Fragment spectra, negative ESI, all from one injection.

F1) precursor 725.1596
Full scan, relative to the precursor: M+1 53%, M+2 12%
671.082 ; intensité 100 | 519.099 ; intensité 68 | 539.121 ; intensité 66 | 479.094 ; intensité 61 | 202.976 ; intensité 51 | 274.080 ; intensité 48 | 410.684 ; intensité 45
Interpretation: Best ion formula, uncertain: C31H33O20-. This scan alone may not settle the call. RT = 6.4 min Collision energy 30.

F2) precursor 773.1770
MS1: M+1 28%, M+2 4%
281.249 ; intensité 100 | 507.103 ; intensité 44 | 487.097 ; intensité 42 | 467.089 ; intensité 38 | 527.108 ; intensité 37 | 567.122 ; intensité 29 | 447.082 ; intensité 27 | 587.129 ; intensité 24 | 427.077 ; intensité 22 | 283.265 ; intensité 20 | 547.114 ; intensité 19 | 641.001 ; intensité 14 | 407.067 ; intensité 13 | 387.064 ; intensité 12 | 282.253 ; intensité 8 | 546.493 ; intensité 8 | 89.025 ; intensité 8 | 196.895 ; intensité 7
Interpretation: Formula: undetermined. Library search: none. RT = 6.4 min Collision energy 30.

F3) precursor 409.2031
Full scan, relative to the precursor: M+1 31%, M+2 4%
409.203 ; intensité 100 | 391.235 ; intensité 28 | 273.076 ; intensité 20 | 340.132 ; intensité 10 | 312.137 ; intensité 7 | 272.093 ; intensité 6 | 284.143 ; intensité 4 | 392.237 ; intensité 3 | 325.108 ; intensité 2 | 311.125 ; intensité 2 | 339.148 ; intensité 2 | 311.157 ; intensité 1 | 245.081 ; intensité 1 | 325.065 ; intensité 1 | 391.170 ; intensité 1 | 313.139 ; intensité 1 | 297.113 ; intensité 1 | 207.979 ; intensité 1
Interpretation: Best ion formula, uncertain: C25H29O5-. RT = 6.4 min Collision energy 30.

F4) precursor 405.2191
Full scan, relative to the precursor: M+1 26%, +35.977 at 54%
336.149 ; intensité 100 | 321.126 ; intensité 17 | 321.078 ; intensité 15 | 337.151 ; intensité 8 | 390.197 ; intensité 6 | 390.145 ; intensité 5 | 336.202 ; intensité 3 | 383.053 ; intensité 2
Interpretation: C25H29N2O3-; most likely C25H30N2O3 as [M-H]-. No structure assigned. (p = 0.78). RT = 6.4 min Collision energy 30.
Fragment ions: 321.126 C19H17N2O3- loss of C6H12; 336.149 C20H20N2O3-•

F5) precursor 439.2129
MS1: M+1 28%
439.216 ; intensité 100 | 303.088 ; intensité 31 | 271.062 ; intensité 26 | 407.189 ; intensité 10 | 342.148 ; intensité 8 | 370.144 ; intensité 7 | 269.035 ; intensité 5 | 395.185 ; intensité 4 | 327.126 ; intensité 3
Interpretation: C26H31O6-; most likely C26H32O6 as [M-H]-. No structure assigned. (p = 0.75). RT = 6.4 min Collision energy 30.
Fragment ions: 271.062 C15H11O5- loss of C11H20O; 303.088 C16H15O6- loss of C10H16; 342.148 C20H22O5-•; 370.144 C21H22O6-•; 439.216 precursor

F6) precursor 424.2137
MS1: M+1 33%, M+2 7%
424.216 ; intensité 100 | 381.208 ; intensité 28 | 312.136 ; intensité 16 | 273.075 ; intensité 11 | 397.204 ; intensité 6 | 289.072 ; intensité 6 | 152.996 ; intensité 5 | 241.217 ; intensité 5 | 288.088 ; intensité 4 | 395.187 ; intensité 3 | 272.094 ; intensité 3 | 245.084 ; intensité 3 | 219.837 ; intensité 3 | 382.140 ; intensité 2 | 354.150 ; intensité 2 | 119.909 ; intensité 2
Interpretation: Precursor loses HCN to 397.204, HNCO to 381.208. Formula: undetermined. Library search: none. RT = 6.4 min Collision energy 30.

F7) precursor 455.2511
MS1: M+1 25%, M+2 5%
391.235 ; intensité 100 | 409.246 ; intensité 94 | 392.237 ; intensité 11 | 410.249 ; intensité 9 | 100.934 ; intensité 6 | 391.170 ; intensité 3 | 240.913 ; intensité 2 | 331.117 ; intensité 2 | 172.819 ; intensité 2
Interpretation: Precursor loses CH2O2 to 409.246, CH2O2 + H2O to 391.235. Tentative formulas, best first: C20H39O11-, score 0.89; C23H40N2O3PS-, score 0.11. If C20H39O11-: peaks explained: 409.246 C19H37O9-, 391.235 C19H35O8-. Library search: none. RT = 6.5 min Collision energy 30.

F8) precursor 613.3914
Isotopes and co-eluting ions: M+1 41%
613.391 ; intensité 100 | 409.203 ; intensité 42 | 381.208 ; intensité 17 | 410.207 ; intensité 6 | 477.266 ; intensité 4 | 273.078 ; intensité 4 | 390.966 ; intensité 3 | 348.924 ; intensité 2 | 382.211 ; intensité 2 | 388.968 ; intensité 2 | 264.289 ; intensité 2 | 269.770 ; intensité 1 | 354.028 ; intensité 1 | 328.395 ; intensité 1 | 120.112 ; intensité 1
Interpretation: Best ion formula, uncertain: C40H53O5-. (p = 0.66). RT = 6.5 min Collision energy 30.
Fragment ions: 273.078 C15H13O5-; 381.208 C24H29O4-; 409.203 C25H29O5-; 477.266 C30H37O5- loss of C10H16; 613.391 precursor

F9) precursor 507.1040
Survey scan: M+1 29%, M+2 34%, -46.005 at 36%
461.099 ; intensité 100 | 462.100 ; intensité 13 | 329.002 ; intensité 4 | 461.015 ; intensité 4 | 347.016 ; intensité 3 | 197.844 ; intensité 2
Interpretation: Precursor loses CH2O2 to 461.099. Tentative formulas, best first: C16H29O14P2-, score 0.38. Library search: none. RT = 6.5 min Collision energy 30.

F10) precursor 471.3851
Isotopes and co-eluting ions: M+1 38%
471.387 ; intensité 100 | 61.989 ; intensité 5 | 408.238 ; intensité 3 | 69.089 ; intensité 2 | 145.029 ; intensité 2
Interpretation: Best ion formula, uncertain: C31H51O3-. This scan alone may not settle the call. RT = 6.5 min Collision energy 30.

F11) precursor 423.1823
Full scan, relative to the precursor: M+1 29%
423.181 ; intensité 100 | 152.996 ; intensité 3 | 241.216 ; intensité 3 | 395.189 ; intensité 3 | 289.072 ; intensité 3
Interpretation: C25H27O6-; most likely C25H28O6 as [M-H]-. No structure assigned. RT = 6.5 min Collision energy 30.

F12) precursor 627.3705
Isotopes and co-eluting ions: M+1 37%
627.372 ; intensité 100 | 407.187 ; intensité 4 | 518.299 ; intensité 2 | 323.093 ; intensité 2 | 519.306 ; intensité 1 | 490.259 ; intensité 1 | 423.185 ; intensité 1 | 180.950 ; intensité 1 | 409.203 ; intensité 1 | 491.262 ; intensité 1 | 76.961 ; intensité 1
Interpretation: C40H51O6-; most likely C40H52O6 as [M-H]-. No structure assigned. RT = 6.5 min Collision energy 30.

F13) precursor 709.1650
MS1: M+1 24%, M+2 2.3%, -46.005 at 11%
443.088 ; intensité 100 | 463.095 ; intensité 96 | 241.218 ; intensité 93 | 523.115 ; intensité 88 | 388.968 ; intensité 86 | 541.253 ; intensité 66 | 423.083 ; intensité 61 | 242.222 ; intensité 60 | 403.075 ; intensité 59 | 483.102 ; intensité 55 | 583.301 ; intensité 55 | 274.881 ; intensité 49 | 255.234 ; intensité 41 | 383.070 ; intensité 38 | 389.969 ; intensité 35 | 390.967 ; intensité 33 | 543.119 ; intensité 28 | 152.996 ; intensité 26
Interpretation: Formula: undetermined. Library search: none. RT = 6.5 min Collision energy 30.

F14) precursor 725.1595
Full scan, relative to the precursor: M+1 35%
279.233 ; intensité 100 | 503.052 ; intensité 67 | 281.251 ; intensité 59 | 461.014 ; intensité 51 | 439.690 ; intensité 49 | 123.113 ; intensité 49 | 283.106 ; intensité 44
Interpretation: Best ion formula, uncertain: C31H33O20-. This scan alone may not settle the call. RT = 6.5 min Collision energy 30.

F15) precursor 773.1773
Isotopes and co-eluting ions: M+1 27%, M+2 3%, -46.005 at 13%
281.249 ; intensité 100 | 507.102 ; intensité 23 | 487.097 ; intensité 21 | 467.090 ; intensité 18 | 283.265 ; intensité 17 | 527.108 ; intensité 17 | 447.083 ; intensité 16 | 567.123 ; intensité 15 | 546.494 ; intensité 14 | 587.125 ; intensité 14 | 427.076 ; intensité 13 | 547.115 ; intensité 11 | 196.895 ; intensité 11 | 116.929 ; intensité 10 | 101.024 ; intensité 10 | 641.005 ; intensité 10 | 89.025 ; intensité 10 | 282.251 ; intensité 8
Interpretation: Formula: undetermined. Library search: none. RT = 6.5 min Collision energy 30.

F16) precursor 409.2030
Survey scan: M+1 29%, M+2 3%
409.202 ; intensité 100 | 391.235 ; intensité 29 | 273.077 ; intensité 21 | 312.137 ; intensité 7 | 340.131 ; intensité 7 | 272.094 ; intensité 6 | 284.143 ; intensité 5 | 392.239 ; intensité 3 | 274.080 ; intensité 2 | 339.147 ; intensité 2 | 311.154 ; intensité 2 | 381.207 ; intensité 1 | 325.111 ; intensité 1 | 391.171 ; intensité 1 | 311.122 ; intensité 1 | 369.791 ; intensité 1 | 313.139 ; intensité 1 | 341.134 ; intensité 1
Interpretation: Best ion formula, uncertain: C25H29O5-. RT = 6.5 min Collision energy 30.

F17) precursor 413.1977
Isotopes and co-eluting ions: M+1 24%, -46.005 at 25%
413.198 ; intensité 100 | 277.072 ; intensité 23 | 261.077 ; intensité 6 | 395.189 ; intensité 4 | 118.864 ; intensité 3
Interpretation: Best ion formula, uncertain: C24H29O6-. (p = 0.90). RT = 6.5 min Collision energy 30.
Fragment ions: 261.077 C14H13O5- loss of C10H16O; 277.072 C14H13O6- loss of C10H16; 395.189 C24H27O5- loss of H2O; 413.198 precursor

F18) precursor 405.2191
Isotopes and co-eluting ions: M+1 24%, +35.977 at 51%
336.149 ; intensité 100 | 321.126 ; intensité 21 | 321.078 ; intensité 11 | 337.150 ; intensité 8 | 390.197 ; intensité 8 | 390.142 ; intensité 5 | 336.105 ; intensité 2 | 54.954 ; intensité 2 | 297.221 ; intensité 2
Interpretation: C25H29N2O3-; most likely C25H30N2O3 as [M-H]-. No structure assigned. (p = 0.78). RT = 6.5 min Collision energy 30.
Fragment ions: 321.126 C19H17N2O3- loss of C6H12; 336.149 C20H20N2O3-•

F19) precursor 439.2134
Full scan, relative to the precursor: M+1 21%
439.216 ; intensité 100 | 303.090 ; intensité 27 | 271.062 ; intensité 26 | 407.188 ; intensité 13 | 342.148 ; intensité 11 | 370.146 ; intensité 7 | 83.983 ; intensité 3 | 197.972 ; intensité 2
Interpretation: C26H31O6-; most likely C26H32O6 as [M-H]-. No structure assigned. (p = 0.96). RT = 6.5 min Collision energy 30.
Fragment ions: 271.062 C15H11O5- loss of C11H20O; 342.148 C20H22O5-•; 407.188 C25H27O5- loss of CH4O; 439.216 precursor

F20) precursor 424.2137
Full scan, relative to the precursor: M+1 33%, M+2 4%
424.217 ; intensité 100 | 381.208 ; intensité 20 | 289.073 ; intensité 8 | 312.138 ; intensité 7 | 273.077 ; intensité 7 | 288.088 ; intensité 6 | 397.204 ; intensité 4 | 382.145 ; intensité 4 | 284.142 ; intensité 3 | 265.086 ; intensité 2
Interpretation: Precursor loses HCN to 397.204, HNCO to 381.208. Formula: undetermined. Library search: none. RT = 6.5 min Collision energy 30.

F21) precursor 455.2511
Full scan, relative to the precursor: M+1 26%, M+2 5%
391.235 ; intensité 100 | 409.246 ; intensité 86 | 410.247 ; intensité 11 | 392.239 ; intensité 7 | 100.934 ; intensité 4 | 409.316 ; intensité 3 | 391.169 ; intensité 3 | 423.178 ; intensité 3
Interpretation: Precursor loses CH2O2 to 409.246, CH2O2 + H2O to 391.235. Tentative formulas, best first: C20H39O11-, score 0.92. If C20H39O11-: fragments: 409.246 C19H37O9-, 391.235 C19H35O8-. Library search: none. RT = 6.5 min Collision energy 30.

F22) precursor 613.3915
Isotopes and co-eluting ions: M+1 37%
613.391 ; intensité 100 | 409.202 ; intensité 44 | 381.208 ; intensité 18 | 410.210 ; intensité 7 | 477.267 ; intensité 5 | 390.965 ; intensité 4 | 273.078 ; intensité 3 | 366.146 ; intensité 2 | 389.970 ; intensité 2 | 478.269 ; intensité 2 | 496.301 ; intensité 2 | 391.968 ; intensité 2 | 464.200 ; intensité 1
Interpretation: Best ion formula, uncertain: C40H53O5-. (p = 0.66). RT = 6.5 min Collision energy 30.
Fragment ions: 273.078 C15H13O5-; 381.208 C24H29O4-; 409.202 C25H29O5-; 410.210 C25H30O5-•; 477.267 C30H37O5- loss of C10H16; 613.391 precursor

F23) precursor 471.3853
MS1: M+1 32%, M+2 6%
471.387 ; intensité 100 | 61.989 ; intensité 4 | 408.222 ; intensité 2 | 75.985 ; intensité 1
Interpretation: Best ion formula, uncertain: C31H51O3-. RT = 6.5 min Collision energy 30.

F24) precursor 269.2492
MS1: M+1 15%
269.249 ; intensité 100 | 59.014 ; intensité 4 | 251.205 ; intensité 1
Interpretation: Best ion formula, uncertain: C17H33O2-. This scan alone may not settle the call. (p = 0.85). RT = 6.5 min Collision energy 30.
Possible structures for C17H34O2 [M-H]- (probability): Isopropyl myristate, CCCCCCCCCCCCCC(=O)OC(C)C 0.26; not listed 0.74
Fragment ions: 59.014 C2H3O2-; 269.249 precursor

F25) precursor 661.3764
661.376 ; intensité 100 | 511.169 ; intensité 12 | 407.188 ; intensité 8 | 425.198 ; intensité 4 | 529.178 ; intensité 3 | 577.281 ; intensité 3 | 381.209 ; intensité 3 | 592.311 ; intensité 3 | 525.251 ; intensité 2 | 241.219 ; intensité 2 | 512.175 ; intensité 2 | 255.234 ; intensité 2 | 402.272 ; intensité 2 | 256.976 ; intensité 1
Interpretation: Best ion formula, uncertain: C40H53O8-. (p = 0.59) The spectrum may be mixed. RT = 6.6 min Collision energy 30.
Fragment ions: 241.219 C15H29O2-; 255.234 C16H31O2-; 381.209 C24H29O4-; 407.188 C25H27O5-; 425.198 C25H29O6-; 525.251 C30H37O8- loss of C10H16; 577.281 C34H41O8- loss of C6H12; 661.376 precursor

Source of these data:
Instrument: Thermo Orbitrap Exploris 120
Treatment: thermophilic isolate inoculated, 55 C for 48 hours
Method: negative ion mode
Material: sterilized milk culture
Group: thermophile
Strain: isolate CR2
Run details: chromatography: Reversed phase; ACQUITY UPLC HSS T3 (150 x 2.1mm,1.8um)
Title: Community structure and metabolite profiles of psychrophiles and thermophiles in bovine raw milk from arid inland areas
